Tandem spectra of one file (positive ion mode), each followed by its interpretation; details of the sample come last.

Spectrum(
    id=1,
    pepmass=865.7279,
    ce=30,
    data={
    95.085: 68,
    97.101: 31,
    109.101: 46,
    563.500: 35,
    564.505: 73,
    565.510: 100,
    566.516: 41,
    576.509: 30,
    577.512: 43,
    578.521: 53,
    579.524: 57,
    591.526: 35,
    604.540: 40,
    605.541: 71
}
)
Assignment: Ion formula probably C54H98NaO6+. This scan alone may not settle the call. The spectrum may be mixed. RT = 1262 s

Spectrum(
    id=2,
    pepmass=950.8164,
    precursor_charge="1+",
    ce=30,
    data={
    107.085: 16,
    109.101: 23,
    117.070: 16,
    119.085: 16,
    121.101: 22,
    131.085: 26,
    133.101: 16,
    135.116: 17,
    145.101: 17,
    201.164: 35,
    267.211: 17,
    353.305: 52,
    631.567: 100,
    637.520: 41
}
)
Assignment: Ion formula probably C59H109NNaO6+. Another ion of the same compound would help confirm this. Estimated probability 0.77. RT = 1262 s.
Peak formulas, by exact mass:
- m/z 107.085 C8H11+
- m/z 109.101 C8H13+
- m/z 117.070 C9H9+
- m/z 119.085 C9H11+
- m/z 121.101 C9H13+
- m/z 131.085 C10H11+
- m/z 133.101 C10H13+
- m/z 135.116 C10H15+
- m/z 145.101 C11H13+
- m/z 201.164 C15H21+
- m/z 267.211 C20H27+
- m/z 353.305 C22H41O3+

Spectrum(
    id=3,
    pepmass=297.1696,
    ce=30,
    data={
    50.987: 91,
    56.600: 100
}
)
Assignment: Ion formula probably C16H25O5+. Another ion of the same compound would help confirm this. Much of the strong signal is not assigned to this ion. RT = 1265 s

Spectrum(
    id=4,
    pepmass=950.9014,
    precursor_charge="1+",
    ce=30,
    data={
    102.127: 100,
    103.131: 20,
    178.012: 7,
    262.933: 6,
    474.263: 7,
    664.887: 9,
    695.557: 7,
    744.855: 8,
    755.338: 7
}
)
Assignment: Ion formula probably C60H118NO6+. What was isolated is the M+2 isotope of that ion. Estimated probability 0.85. RT = 1277 s

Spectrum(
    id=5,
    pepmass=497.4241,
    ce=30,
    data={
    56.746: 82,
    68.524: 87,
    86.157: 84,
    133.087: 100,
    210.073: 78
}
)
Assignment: Ion formula probably C26H58NO7+. What was isolated is the M+1 isotope of that ion. RT = 1263 s

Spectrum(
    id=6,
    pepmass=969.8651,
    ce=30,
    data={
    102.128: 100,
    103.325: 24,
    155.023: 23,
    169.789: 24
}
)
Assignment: Ion formula probably C62H114NO6+. What was isolated is the M+1 isotope of that ion. Estimated probability 0.81. RT = 1258 s

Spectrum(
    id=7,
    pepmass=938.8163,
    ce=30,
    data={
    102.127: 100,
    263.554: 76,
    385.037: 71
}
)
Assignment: The ion is C60H108NO6+. This scan alone may not settle the call. RT = 1273 s

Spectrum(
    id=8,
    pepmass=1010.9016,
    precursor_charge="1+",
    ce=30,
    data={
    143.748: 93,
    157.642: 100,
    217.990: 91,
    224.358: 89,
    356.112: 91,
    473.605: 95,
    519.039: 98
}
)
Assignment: Ion formula probably C65H118NO6+. What was isolated is the M+2 isotope of that ion. RT = 1257 s

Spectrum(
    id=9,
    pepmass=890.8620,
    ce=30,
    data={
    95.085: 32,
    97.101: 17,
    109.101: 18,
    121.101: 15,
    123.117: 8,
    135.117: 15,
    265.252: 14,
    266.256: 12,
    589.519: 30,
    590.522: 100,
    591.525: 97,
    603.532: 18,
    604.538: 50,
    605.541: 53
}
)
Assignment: Low-mass fragments fit 135.117 C10H15+, 123.117 C9H15+, 121.101 C9H13+, 109.101 C8H13+, 97.101 C7H13+, 95.085 C7H11+. RT = 1263 s

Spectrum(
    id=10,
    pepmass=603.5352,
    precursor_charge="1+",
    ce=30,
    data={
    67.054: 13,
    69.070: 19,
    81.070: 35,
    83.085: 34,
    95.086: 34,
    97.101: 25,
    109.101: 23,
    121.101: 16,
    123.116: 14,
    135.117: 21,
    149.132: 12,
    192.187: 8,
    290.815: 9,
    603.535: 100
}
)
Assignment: Ion formula probably C39H71O4+. Estimated probability 0.81. RT = 1274 s.
Peak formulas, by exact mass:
- m/z 67.054 C5H7+
- m/z 69.070 C5H9+
- m/z 81.070 C6H9+
- m/z 83.085 C6H11+
- m/z 95.086 C7H11+
- m/z 97.101 C7H13+
- m/z 109.101 C8H13+
- m/z 121.101 C9H13+
- m/z 123.116 C9H15+
- m/z 135.117 C10H15+
- m/z 149.132 C11H17+
- m/z 603.535 precursor

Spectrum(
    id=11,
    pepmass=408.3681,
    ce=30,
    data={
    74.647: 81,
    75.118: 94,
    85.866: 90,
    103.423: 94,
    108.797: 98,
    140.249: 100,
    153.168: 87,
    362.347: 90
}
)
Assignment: Ion formula probably C22H50NO5+. This scan alone may not settle the call. Much of the strong signal is not assigned to this ion. RT = 1269 s

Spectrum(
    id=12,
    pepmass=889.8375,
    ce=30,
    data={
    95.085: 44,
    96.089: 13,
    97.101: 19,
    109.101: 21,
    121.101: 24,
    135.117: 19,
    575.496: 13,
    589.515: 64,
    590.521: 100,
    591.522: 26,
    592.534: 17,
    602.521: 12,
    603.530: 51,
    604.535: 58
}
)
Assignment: Low-mass fragments fit 121.101 C9H13+, 109.101 C8H13+, 97.101 C7H13+, 95.085 C7H11+. RT = 1257 s

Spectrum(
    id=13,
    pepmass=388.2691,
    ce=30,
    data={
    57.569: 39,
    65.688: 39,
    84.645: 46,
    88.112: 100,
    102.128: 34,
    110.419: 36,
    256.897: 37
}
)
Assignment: Ion formula probably C20H38NO6+. This scan alone may not settle the call. Much of the strong signal is not assigned to this ion. RT = 1270 s

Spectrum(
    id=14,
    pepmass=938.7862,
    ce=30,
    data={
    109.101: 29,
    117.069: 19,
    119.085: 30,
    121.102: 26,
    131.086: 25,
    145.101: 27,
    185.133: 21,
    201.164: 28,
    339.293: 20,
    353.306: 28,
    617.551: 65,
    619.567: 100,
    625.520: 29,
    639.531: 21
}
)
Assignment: Low-mass fragments fit 145.101 C11H13+, 131.086 C10H11+, 119.085 C9H11+, 117.069 C9H9+, 109.101 C8H13+. RT = 1264 s

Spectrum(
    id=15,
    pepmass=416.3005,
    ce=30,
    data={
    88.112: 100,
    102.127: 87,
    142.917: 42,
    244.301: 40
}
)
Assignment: Ion formula probably C22H42NO6+. Estimated probability 0.54. RT = 1255 s.
Peak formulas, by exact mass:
- m/z 88.112 C5H14N+
- m/z 102.127 C6H16N+

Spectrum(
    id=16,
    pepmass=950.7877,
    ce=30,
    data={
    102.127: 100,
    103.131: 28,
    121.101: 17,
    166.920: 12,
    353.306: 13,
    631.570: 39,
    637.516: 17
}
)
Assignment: Low-mass fragments fit 121.101 C9H13+, 102.127 C6H16N+. RT = 1266 s

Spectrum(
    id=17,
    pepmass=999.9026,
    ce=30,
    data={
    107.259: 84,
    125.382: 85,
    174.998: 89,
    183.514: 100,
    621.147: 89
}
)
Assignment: Ion formula probably C63H119N2O6+. Another ion of the same compound would help confirm this. Much of the strong signal is not assigned to this ion. RT = 1257 s

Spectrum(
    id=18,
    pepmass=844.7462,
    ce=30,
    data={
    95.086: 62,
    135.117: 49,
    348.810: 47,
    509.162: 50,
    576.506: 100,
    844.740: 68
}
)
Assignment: Ion formula probably C54H99O6+. What was isolated is the M+1 isotope of that ion. RT = 1261 s

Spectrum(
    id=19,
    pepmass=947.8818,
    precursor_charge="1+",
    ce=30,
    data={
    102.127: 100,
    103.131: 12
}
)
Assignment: Ion formula probably C60H116NO6+. What was isolated is the M+1 isotope of that ion. Estimated probability 0.70. RT = 1260 s

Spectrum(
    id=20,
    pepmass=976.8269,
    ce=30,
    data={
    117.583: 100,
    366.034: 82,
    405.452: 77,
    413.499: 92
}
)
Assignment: Ion formula probably C61H111NNaO6+. Another ion of the same compound would help confirm this. Much of the strong signal is not assigned to this ion. RT = 1262 s

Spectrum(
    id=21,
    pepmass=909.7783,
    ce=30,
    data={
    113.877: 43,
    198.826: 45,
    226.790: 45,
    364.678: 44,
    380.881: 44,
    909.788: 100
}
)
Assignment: Ion formula probably C57H104NaO6+. What was isolated is the M+2 isotope of that ion. RT = 1276 s

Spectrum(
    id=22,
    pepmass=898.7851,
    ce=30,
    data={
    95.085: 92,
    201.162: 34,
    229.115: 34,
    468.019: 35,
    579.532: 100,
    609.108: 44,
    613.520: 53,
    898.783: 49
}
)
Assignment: Ion formula probably C57H104NO6+. Estimated probability 0.66. RT = 1262 s.
Peak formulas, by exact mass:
- m/z 95.085 C7H11+
- m/z 579.532 C37H71O4+
- m/z 613.520 C40H69O4+
- m/z 898.783 precursor

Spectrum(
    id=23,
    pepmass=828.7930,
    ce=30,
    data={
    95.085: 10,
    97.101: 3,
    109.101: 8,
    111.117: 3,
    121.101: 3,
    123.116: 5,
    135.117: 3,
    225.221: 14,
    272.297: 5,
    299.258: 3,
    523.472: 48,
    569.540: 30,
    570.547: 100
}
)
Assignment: Low-mass fragments fit 123.116 C9H15+, 109.101 C8H13+, 95.085 C7H11+. RT = 1258 s

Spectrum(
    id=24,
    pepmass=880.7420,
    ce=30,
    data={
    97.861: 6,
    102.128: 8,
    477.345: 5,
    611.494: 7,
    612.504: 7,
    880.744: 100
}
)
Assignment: Ion formula probably C55H100NaO6+. What was isolated is the M+1 isotope of that ion. RT = 1260 s

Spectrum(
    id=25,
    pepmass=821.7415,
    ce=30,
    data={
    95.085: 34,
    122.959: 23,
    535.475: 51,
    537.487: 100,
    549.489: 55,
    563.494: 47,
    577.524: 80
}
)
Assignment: Ion formula probably C51H98NO6+. What was isolated is the M+1 isotope of that ion. RT = 1263 s

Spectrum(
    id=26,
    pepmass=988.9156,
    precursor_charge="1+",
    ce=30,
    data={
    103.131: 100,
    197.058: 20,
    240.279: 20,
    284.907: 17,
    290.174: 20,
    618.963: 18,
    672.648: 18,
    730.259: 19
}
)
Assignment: Ion formula probably C63H120NO6+. What was isolated is the M+2 isotope of that ion. RT = 1267 s

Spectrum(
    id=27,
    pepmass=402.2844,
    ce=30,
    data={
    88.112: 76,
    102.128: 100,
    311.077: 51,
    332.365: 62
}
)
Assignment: Ion formula probably C21H40NO6+. This scan alone may not settle the call. Estimated probability 0.85. RT = 1265 s.
Peak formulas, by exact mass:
- m/z 88.112 C5H14N+
- m/z 102.128 C6H16N+

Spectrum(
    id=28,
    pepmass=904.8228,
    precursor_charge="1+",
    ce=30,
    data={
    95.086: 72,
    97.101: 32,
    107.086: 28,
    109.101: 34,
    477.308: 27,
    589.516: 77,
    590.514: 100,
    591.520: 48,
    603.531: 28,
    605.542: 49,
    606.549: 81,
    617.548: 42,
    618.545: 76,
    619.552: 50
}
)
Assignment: Ion formula probably C57H108NO6+. What was isolated is the M+2 isotope of that ion. Estimated probability 0.81. RT = 1264 s

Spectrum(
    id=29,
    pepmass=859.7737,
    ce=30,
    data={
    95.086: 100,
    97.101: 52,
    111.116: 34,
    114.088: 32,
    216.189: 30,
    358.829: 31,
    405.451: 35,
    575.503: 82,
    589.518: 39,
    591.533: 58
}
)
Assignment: Ion formula probably C55H103O6+. Estimated probability 0.89. RT = 1272 s.
Peak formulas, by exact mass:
- m/z 95.086 C7H11+
- m/z 97.101 C7H13+
- m/z 111.116 C8H15+
- m/z 575.503 C37H67O4+
- m/z 589.518 C38H69O4+
- m/z 591.533 C38H71O4+

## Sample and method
Sample origin: Caenorhabditis elegans
MS platform: Thermo Orbitrap ID-X Tribrid
Sample metadata: material: whole worms (day 1 adults); medium: NGM plates with OP50, 51 mM NaCl; method: positive mode lipidomics, C18; time: day 1 adult; genotype: wild type; sample source: C.Elegans tissue
Title: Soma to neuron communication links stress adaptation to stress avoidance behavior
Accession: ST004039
